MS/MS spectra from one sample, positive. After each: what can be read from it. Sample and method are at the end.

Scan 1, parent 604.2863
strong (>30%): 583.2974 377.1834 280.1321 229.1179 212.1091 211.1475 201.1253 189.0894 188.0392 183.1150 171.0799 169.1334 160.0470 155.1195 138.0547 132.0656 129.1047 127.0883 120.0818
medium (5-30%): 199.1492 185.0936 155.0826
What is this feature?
Low-mass fragments fit 132.0656 C5H10NO3+. Eluted at 189 s.

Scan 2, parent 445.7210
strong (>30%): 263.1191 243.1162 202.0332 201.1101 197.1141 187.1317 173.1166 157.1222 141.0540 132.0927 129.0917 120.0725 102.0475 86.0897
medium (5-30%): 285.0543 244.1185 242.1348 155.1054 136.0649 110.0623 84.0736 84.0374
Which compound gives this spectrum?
Low-mass fragments fit 129.0917 C7H13O2+. Eluted at 194 s.

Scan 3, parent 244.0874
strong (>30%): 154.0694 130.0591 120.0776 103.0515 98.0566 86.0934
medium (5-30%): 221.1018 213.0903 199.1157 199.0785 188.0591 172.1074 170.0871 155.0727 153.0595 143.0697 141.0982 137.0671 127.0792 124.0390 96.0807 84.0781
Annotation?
Precursor loses C2H2O3 to 170.0871. Eluted at 201 s.

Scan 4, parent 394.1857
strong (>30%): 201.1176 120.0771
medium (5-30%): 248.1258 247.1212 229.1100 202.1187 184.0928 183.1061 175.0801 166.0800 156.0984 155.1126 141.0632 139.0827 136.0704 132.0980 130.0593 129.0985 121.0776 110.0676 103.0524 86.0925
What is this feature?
Tentative composition C20H28NO7+. Some main peaks are unassigned, so the spectrum may be mixed. Eluted at 201 s.

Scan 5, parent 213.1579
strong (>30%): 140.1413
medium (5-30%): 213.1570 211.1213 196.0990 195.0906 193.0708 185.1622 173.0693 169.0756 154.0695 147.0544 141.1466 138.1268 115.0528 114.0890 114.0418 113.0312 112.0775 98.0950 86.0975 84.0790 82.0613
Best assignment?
Precursor loses CO to 185.1622. Low-mass fragments fit 138.1268 C9H16N+. Eluted at 204 s.

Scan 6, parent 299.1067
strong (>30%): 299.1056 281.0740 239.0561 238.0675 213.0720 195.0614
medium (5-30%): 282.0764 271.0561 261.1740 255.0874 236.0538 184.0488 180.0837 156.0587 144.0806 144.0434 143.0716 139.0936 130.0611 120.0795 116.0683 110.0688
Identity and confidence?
Low-mass fragments fit 144.0806 C10H10N+. Eluted at 204 s.

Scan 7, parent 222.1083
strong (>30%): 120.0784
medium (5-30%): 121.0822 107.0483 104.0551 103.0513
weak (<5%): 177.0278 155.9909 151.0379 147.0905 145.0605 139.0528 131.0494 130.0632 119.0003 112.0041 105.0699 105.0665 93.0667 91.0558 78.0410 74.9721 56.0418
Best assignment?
Candidate ion formulas, none certain: C7H16N3O5+, score 0.09. Eluted at 208 s.

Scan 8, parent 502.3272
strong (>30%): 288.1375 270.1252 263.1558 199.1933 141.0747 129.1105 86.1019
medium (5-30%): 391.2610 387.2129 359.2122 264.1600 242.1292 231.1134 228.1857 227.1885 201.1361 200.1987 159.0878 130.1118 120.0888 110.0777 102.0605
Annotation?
Tentative composition C28H44N3O5+. Eluted at 209 s.

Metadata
Organisms in the study include: Staphylococcus aureus, Staphylococcus haemolyticus, Acinetobacter pittii, Pantoea conspicua
Mass spectrometer: maXis
Extract: 50% methanol
Material: bacterial isolate extract
Method: C18 reversed phase, positive mode, maXis Impact
Study: Metabolome vs Metagenome Project
